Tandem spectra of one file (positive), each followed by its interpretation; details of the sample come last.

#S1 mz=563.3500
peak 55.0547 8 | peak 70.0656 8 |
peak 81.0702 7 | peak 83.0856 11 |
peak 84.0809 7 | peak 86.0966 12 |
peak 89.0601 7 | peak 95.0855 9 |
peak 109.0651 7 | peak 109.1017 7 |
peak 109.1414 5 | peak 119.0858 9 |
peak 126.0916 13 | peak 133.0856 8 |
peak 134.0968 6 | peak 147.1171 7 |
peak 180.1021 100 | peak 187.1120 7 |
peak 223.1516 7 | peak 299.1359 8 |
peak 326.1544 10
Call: By mass alone: 147.1171 C11H15+, 134.0968 C9H12N+, 119.0858 C9H11+, 109.1017 C8H13+, 95.0855 C7H11+, 89.0601 C4H9O2+, 86.0966 C5H12N+, 84.0809 C5H10N+, 83.0856 C6H11+, 81.0702 C6H9+, 70.0656 C4H8N+, 55.0547 C4H7+. Retention time: 3.2 min.

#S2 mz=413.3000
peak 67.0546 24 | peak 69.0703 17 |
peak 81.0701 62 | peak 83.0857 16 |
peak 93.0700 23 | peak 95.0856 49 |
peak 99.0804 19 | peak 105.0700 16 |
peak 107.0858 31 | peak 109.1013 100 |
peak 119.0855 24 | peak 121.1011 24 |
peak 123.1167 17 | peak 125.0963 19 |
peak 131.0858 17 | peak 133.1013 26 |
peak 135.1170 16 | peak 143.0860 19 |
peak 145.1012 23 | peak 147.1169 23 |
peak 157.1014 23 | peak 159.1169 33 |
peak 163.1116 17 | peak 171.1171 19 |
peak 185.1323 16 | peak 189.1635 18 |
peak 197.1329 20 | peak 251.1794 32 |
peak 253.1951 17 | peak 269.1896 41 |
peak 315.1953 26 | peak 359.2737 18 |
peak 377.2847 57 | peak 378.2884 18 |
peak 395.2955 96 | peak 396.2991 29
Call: By mass alone: 171.1171 C13H15+, 159.1169 C12H15+, 157.1014 C12H13+, 147.1169 C11H15+, 145.1012 C11H13+, 143.0860 C11H11+, 135.1170 C10H15+, 133.1013 C10H13+, 131.0858 C10H11+, 123.1167 C9H15+, 121.1011 C9H13+, 119.0855 C9H11+, 109.1013 C8H13+, 107.0858 C8H11+, 105.0700 C8H9+, 95.0856 C7H11+, 93.0700 C7H9+, 83.0857 C6H11+, 81.0701 C6H9+, 69.0703 C5H9+, 67.0546 C5H7+. Retention time: 3.3 min.

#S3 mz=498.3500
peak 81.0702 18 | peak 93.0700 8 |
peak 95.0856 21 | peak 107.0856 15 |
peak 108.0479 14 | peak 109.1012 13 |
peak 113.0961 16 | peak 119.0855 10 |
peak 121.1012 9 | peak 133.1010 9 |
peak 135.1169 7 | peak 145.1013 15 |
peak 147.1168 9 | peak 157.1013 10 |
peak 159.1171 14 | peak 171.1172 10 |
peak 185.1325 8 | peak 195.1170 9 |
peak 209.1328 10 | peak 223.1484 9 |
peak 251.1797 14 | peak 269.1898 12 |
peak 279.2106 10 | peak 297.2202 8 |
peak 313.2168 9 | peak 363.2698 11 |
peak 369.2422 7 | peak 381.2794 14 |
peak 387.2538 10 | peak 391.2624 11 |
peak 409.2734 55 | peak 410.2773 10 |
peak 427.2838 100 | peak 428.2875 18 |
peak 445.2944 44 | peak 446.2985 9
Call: By mass alone: 171.1172 C13H15+, 159.1171 C12H15+, 157.1013 C12H13+, 147.1168 C11H15+, 145.1013 C11H13+, 135.1169 C10H15+, 133.1010 C10H13+, 121.1012 C9H13+, 119.0855 C9H11+, 109.1012 C8H13+, 107.0856 C8H11+, 95.0856 C7H11+, 93.0700 C7H9+, 81.0702 C6H9+. Retention time: 3.3 min.

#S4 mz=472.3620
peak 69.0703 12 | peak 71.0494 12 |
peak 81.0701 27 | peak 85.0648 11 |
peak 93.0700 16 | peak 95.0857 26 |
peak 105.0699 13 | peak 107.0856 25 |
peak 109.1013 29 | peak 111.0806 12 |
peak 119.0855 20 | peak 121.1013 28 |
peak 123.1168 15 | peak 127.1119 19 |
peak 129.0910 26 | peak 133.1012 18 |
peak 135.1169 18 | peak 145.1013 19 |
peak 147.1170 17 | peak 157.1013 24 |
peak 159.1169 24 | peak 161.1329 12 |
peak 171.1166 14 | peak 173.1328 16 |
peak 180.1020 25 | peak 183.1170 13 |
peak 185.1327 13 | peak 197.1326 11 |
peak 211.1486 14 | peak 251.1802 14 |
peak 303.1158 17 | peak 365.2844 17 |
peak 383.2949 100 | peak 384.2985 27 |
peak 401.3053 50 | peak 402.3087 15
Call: Tentative composition C26H50NO6+. Retention time: 3.3 min.
Peak formulas, by exact mass: 401.3053 = C26H41O3+ (loss of H9NO3); 383.2949 = C26H39O2+ (loss of H11NO4); 251.1802 = C19H23+; 211.1486 = C16H19+; 197.1326 = C15H17+; 185.1327 = C14H17+; 183.1170 = C14H15+; 180.1020 = C10H14NO2+; 173.1328 = C13H17+; 171.1166 = C13H15+; 161.1329 = C12H17+; 159.1169 = C12H15+; 157.1013 = C12H13+; 147.1170 = C11H15+; 145.1013 = C11H13+; 135.1169 = C10H15+; 133.1012 = C10H13+; 129.0910 = C7H13O2+; 127.1119 = C8H15O+; 123.1168 = C9H15+; 121.1013 = C9H13+; 119.0855 = C9H11+; 111.0806 = C7H11O+; 109.1013 = C8H13+; 107.0856 = C8H11+; 105.0699 = C8H9+; 95.0857 = C7H11+; 93.0700 = C7H9+; 85.0648 = C5H9O+; 81.0701 = C6H9+; 71.0494 = C4H7O+; 69.0703 = C5H9+

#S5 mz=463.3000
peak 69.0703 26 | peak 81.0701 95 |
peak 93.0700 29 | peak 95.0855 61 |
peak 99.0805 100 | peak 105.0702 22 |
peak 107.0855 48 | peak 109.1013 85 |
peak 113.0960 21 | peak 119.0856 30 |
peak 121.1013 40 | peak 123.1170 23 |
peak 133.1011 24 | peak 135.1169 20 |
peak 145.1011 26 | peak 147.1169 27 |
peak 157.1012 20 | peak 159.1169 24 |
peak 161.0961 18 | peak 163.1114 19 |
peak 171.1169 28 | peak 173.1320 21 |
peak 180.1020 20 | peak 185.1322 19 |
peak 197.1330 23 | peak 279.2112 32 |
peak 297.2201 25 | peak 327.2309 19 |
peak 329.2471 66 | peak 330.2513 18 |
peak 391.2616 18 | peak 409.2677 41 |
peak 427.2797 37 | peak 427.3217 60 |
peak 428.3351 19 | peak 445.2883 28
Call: Formula candidates: C26H43N2O3S+ 0.43. Mass differences fit H2O to 445.2883, HCl to 427.3217, 2 H2O to 427.2797, 3 H2O to 409.2677. By mass alone: 173.1320 C13H17+, 171.1169 C13H15+, 159.1169 C12H15+, 157.1012 C12H13+, 147.1169 C11H15+, 145.1011 C11H13+, 135.1169 C10H15+, 133.1011 C10H13+, 123.1170 C9H15+, 121.1013 C9H13+, 119.0856 C9H11+, 109.1013 C8H13+, 107.0855 C8H11+, 105.0702 C8H9+, 95.0855 C7H11+, 93.0700 C7H9+, 81.0701 C6H9+, 69.0703 C5H9+. Retention time: 3.3 min.

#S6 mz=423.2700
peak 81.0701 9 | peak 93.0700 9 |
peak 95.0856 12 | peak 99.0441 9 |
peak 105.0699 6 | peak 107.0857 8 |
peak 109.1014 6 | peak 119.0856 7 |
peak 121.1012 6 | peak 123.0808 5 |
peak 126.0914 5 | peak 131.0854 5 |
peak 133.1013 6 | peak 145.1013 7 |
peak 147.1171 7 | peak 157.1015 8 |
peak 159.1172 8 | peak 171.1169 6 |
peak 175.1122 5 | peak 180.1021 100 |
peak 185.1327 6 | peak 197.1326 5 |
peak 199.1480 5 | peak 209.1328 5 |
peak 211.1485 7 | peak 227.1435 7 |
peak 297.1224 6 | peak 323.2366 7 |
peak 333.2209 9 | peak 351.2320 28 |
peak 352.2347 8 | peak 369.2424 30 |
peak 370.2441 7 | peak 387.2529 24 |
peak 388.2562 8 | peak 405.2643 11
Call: By mass alone: 171.1169 C13H15+, 159.1172 C12H15+, 157.1015 C12H13+, 147.1171 C11H15+, 145.1013 C11H13+, 133.1013 C10H13+, 131.0854 C10H11+, 121.1012 C9H13+, 119.0856 C9H11+, 109.1014 C8H13+, 107.0857 C8H11+, 105.0699 C8H9+, 95.0856 C7H11+, 93.0700 C7H9+, 81.0701 C6H9+. Retention time: 3.3 min.

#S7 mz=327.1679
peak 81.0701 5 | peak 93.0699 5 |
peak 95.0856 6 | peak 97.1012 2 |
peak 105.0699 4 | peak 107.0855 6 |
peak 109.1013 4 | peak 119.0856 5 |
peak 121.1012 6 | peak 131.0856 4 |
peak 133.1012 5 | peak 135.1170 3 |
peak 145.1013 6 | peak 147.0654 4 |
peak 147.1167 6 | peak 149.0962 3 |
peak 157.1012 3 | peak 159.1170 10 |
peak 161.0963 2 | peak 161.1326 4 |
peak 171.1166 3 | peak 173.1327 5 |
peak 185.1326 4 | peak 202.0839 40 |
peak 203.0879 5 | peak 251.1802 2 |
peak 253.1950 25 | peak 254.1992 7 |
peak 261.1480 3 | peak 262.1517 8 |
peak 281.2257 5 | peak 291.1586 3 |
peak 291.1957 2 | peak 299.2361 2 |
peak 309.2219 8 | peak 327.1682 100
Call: By mass alone: 173.1327 C13H17+, 171.1166 C13H15+, 161.1326 C12H17+, 159.1170 C12H15+, 157.1012 C12H13+, 147.1167 C11H15+, 145.1013 C11H13+, 135.1170 C10H15+, 133.1012 C10H13+, 131.0856 C10H11+, 121.1012 C9H13+, 119.0856 C9H11+, 109.1013 C8H13+, 107.0855 C8H11+, 105.0699 C8H9+, 97.1012 C7H13+, 95.0856 C7H11+, 93.0699 C7H9+, 81.0701 C6H9+. Retention time: 3.4 min.

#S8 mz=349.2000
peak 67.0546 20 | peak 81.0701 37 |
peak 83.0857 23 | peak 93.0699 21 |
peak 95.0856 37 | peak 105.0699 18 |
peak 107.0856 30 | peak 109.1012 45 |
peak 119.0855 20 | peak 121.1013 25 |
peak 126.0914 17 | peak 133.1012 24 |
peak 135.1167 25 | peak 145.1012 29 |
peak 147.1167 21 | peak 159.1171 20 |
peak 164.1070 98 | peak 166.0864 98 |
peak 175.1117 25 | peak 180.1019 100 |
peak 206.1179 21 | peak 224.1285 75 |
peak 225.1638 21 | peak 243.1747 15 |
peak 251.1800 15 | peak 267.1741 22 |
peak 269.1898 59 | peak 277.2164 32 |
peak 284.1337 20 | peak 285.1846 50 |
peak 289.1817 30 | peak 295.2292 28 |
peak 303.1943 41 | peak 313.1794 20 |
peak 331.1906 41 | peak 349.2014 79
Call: Tentative composition C20H29O5+. Retention time: 3.4 min.
Peak formulas, by exact mass: 349.2014 = C20H29O5+ precursor; 331.1906 = C20H27O4+ (loss of H2O); 313.1794 = C20H25O3+ (loss of 2 H2O); 303.1943 = C19H27O3+ (loss of CH2O2); 289.1817 = C18H25O3+ (loss of C2H4O2); 285.1846 = C19H25O2+ (loss of CH2O2 + H2O); 277.2164 = C18H29O2+ (loss of C2O3); 269.1898 = C19H25O+ (loss of CH4O4); 267.1741 = C19H23O+ (loss of CH6O4); 251.1800 = C19H23+ (loss of CH6O5); 243.1747 = C17H23O+; 225.1638 = C17H21+; 175.1117 = C12H15O+; 159.1171 = C12H15+; 147.1167 = C11H15+; 145.1012 = C11H13+; 135.1167 = C10H15+; 133.1012 = C10H13+; 121.1013 = C9H13+; 119.0855 = C9H11+; 109.1012 = C8H13+; 107.0856 = C8H11+; 105.0699 = C8H9+; 95.0856 = C7H11+; 93.0699 = C7H9+; 83.0857 = C6H11+; 81.0701 = C6H9+; 67.0546 = C5H7+

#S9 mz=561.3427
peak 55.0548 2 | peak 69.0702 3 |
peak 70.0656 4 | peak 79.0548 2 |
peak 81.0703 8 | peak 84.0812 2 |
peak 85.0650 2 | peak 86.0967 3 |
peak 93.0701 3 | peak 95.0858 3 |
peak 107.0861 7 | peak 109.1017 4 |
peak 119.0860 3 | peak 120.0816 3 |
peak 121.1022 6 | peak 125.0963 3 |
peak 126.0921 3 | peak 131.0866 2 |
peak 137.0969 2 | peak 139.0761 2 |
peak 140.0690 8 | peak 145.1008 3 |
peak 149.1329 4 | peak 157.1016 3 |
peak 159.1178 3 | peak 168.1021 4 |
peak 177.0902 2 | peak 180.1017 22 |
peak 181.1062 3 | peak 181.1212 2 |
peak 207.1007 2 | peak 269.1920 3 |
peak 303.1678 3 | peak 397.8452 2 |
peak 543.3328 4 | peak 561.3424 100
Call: Formula candidates: C33H45N4O4+ 0.11. Mass differences fit H2O to 543.3328. By mass alone: 159.1178 C12H15+, 157.1016 C12H13+, 149.1329 C11H17+, 145.1008 C11H13+, 137.0969 C9H13O+, 131.0866 C10H11+, 126.0921 C7H12NO+, 121.1022 C9H13+, 120.0816 C8H10N+, 119.0860 C9H11+, 109.1017 C8H13+, 107.0861 C8H11+, 95.0858 C7H11+, 93.0701 C7H9+, 86.0967 C5H12N+, 84.0812 C5H10N+, 81.0703 C6H9+, 79.0548 C6H7+, 70.0656 C4H8N+, 69.0702 C5H9+, 55.0548 C4H7+. Often a marker: 70.0656 (proline immonium); isomers are possible. Retention time: 3.4 min.

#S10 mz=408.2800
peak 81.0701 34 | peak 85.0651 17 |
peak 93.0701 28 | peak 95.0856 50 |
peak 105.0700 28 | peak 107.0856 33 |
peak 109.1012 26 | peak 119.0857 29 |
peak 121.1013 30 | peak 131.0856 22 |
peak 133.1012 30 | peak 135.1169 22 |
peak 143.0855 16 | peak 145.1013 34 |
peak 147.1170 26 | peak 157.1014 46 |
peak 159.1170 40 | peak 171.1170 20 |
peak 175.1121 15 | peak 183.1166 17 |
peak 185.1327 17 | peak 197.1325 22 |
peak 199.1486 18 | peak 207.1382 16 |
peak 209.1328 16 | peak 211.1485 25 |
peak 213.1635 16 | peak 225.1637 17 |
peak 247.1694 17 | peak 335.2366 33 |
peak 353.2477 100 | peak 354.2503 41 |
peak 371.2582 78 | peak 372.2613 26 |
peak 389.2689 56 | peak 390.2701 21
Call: C24H39O5+; most likely C24H38O5 as [M+H]+. No structure assigned. The selected precursor is its M+1 isotope peak. Retention time: 3.4 min.

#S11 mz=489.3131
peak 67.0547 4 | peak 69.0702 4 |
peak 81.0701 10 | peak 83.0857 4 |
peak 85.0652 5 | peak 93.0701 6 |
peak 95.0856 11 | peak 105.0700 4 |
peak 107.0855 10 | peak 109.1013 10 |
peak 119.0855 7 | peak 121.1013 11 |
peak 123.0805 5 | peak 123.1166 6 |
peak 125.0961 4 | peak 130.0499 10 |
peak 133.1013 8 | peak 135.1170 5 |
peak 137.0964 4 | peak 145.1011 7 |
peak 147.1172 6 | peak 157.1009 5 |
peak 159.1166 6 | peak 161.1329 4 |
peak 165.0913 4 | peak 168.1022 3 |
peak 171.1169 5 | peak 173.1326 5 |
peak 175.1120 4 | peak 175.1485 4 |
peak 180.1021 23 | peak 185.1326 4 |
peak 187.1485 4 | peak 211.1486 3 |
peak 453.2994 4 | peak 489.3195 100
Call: By mass alone: 173.1326 C13H17+, 171.1169 C13H15+, 161.1329 C12H17+, 159.1166 C12H15+, 157.1009 C12H13+, 147.1172 C11H15+, 145.1011 C11H13+, 135.1170 C10H15+, 133.1013 C10H13+, 130.0499 C5H8NO3+, 123.1166 C9H15+, 121.1013 C9H13+, 119.0855 C9H11+, 109.1013 C8H13+, 107.0855 C8H11+, 105.0700 C8H9+, 95.0856 C7H11+, 93.0701 C7H9+, 85.0652 C5H9O+, 83.0857 C6H11+, 81.0701 C6H9+, 69.0702 C5H9+, 67.0547 C5H7+. Retention time: 3.4 min.

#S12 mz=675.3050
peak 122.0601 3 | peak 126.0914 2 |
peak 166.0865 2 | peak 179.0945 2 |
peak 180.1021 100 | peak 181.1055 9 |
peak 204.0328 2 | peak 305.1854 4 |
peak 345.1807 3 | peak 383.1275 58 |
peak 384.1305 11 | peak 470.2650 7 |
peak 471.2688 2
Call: Tentative composition C34H44N4NaO9+. This ion alone may not settle the call. Retention time: 3.4 min.
Peak formulas, by exact mass: 180.1021 = C10H14NO2+

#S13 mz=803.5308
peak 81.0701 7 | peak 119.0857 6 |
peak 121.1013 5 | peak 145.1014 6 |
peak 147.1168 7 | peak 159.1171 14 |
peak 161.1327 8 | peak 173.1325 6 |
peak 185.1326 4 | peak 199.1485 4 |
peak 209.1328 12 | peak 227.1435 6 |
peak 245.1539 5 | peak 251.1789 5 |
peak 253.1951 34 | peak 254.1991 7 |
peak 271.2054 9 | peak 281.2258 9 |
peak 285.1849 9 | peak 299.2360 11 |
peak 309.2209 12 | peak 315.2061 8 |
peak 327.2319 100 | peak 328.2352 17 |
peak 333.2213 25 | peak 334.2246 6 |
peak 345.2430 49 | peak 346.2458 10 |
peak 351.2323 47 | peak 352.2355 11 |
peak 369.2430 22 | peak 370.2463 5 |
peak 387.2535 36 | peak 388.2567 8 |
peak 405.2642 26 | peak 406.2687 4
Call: By mass alone: 173.1325 C13H17+, 161.1327 C12H17+, 159.1171 C12H15+, 147.1168 C11H15+, 145.1014 C11H13+, 119.0857 C9H11+, 81.0701 C6H9+. Retention time: 3.4 min.

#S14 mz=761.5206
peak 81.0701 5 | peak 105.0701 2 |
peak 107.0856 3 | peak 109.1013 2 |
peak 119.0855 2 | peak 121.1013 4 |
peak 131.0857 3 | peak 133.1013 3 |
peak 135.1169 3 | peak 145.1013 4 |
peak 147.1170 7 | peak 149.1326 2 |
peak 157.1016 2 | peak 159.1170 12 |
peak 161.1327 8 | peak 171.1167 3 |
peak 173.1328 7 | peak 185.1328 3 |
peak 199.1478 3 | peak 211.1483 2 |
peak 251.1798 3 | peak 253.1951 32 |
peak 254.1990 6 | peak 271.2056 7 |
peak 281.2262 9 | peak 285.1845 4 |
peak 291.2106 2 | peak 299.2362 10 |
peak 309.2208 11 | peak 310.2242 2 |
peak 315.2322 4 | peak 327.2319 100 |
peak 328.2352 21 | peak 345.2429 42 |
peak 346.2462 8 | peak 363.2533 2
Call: Tentative composition C44H73O10+. Retention time: 3.5 min.
Peak formulas, by exact mass: 345.2429 = C22H33O3+; 327.2319 = C22H31O2+; 315.2322 = C21H31O2+; 309.2208 = C22H29O+; 299.2362 = C21H31O+; 281.2262 = C21H29+; 271.2056 = C19H27O+; 253.1951 = C19H25+; 173.1328 = C13H17+; 161.1327 = C12H17+; 159.1170 = C12H15+; 147.1170 = C11H15+; 145.1013 = C11H13+; 81.0701 = C6H9+
Possible structures for C22H36O5 [2M+H]+ (probability): Bisnorcholic acid, CC(C(=O)O)C1CCC2C3C(O)CC4CC(O)CCC4(C)C3CC(O)C12C 0.30; Dinoravicholic acid, CC(C(=O)O)C1C(O)CC2C3C(O)CC4CC(O)CCC4(C)C3CCC21C 0.13; Dinorhyocholic acid, CC(C(=O)O)C1CCC2C3C(O)C(O)C4CC(O)CCC4(C)C3CCC12C 0.04; something else 0.53

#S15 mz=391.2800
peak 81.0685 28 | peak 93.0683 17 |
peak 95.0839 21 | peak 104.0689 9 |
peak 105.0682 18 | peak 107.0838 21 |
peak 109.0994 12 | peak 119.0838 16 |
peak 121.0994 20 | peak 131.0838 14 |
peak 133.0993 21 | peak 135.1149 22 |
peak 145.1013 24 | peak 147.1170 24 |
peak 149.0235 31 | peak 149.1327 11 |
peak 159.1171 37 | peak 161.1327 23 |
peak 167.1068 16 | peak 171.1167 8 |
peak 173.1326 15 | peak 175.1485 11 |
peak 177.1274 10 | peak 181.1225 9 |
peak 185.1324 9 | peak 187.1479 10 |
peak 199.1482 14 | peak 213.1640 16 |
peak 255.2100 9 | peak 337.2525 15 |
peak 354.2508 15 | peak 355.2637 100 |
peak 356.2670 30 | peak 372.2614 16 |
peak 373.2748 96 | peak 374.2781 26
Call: By mass alone: 173.1326 C13H17+, 171.1167 C13H15+, 161.1327 C12H17+, 159.1171 C12H15+, 149.1327 C11H17+, 147.1170 C11H15+, 145.1013 C11H13+. Retention time: 3.5 min.

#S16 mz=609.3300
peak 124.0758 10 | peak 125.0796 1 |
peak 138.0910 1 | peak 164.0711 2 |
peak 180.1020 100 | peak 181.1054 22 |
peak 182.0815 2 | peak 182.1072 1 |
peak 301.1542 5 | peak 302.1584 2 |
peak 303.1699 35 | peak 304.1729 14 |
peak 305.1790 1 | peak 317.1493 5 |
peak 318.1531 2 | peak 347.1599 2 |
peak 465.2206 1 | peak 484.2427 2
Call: Tentative composition C33H45N4O7+. Class: Tetrapyrroles and derivatives. Retention time: 3.5 min.
Peak formulas, by exact mass: 317.1493 = C17H21N2O4+; 303.1699 = C17H23N2O3+; 301.1542 = C17H21N2O3+; 180.1020 = C10H14NO2+; 124.0758 = C7H10NO+

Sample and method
Species: Rattus norvegicus
Instrument: Q Exactive
Run details: material: feces
Dataset: ONR RatStudy
